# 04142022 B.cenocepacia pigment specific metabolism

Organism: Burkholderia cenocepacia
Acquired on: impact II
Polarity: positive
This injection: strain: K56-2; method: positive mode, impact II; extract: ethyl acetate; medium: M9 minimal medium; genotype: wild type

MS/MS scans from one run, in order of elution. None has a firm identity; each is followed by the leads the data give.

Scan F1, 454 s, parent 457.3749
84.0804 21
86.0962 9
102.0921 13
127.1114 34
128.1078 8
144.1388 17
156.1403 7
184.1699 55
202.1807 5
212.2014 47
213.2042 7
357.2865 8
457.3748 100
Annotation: Tentative formulas, best first: C24H49N4O4+ (89% of fragment height). If right, neutral C24H48N4O4, [M+H]+. If C24H49N4O4+: main product ions: 357.2865 C18H37N4O3+, 212.2014 C13H26NO+, 202.1807 C11H24NO2+, 184.1699 C11H22NO+, 144.1388 C8H18NO+, 128.1078 C7H14NO+, 127.1114 C8H15O+, 102.0921 C5H12NO+, 86.0962 C5H12N+, 84.0804 C5H10N+.

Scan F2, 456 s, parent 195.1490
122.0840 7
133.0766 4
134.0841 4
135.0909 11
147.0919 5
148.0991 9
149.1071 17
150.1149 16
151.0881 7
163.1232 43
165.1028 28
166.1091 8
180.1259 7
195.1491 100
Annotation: Tentative composition C11H19N2O+.
Peak formulas, by exact mass: 122.0840 = C7H10N2+•; 133.0766 = C8H9N2+ loss of C3H10O; 135.0909 = C8H11N2+ loss of C3H8O; 147.0919 = C9H11N2+ loss of C2H8O; 148.0991 = C9H12N2+•; 149.1071 = C9H13N2+ loss of C2H6O; 150.1149 = C9H14N2+•; 163.1232 = C10H15N2+ loss of CH4O; 165.1028 = C9H13N2O+ loss of C2H6; 180.1259 = C10H16N2O+•; 195.1491 = C11H19N2O+ (precursor)

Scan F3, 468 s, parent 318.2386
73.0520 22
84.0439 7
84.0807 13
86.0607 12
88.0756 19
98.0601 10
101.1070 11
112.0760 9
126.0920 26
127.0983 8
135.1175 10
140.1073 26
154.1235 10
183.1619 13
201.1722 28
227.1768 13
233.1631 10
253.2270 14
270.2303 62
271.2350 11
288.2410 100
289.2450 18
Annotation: Tentative composition C15H32N3O4+.
Peak formulas, by exact mass: 84.0439 = C4H6NO+; 84.0807 = C5H10N+; 86.0607 = C4H8NO+; 88.0756 = C4H10NO+; 98.0601 = C5H8NO+; 101.1070 = C5H13N2+; 112.0760 = C6H10NO+; 126.0920 = C7H12NO+ loss of C8H20N2O3; 135.1175 = C10H15+ loss of C5H17N3O4; 140.1073 = C8H14NO+ loss of C7H18N2O3; 154.1235 = C9H16NO+ loss of C6H16N2O3; 227.1768 = C12H23N2O2+ loss of C3H9NO2

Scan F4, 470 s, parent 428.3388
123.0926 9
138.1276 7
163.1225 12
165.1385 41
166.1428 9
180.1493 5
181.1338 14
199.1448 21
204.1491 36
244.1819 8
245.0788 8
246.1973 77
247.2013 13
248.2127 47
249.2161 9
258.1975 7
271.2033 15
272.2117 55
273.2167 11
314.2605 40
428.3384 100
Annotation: By mass alone: 165.1385 C10H17N2+, 163.1225 C10H15N2+, 138.1276 C9H16N+, 123.0926 C7H11N2+.

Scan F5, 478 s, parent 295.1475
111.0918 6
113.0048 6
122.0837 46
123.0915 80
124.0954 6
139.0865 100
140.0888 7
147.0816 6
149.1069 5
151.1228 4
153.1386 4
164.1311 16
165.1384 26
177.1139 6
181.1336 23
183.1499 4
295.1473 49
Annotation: By mass alone: 165.1384 C10H17N2+, 123.0915 C7H11N2+, 111.0918 C6H11N2+. Tentative formulas, best first: C15H23N2O2S+ (88% of fragment height).

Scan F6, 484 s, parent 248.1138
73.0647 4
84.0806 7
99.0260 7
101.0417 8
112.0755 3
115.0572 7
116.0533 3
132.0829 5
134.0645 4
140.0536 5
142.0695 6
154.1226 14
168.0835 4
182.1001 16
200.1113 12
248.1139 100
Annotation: Tentative formulas, best first: C11H22NOS2+ (83% of fragment height). If right, neutral C11H21NOS2, [M+H]+. If C11H22NOS2+: assigned ions: 200.1113 C10H18NOS+, 182.1001 C10H16NS+, 168.0835 C9H14NS+, 154.1226 C9H16NO+, 140.0536 C7H10NS+, 116.0533 C5H10NS+, 115.0572 C6H11S+, 112.0755 C6H10NO+, 101.0417 C5H9S+, 99.0260 C5H7S+, 84.0806 C5H10N+, 73.0647 C4H9O+.

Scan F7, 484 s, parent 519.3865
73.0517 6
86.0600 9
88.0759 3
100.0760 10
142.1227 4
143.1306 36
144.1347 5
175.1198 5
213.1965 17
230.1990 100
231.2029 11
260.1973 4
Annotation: By mass alone: 100.0760 C5H10NO+, 86.0600 C4H8NO+.

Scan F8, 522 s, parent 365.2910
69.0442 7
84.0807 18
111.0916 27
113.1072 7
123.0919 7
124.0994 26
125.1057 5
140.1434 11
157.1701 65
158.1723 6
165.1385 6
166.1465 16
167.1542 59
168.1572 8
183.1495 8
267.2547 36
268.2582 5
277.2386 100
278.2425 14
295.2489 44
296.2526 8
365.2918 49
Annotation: [2M+H]+ of C10H18N2O; best candidate, uncertain: N-(cyanomethyl)octanamide, CCCCCCCC(=O)NCC#N. Another ion of the same compound would help confirm this.
Peak formulas, by exact mass: 69.0442 = C3H5N2+; 84.0807 = C5H10N+; 111.0916 = C6H11N2+; 113.1072 = C6H13N2+; 123.0919 = C7H11N2+; 140.1434 = C9H18N+; 157.1701 = C9H21N2+; 165.1385 = C10H17N2+; 167.1542 = C10H19N2+ loss of C10H18N2O2; 183.1495 = C10H19N2O+ loss of C10H18N2O; 267.2547 = C15H31N4+ loss of C5H6O2; 277.2386 = C16H29N4+ loss of C4H8O2; 295.2489 = C16H31N4O+ loss of C4H6O; 365.2918 = C20H37N4O2+ (precursor)
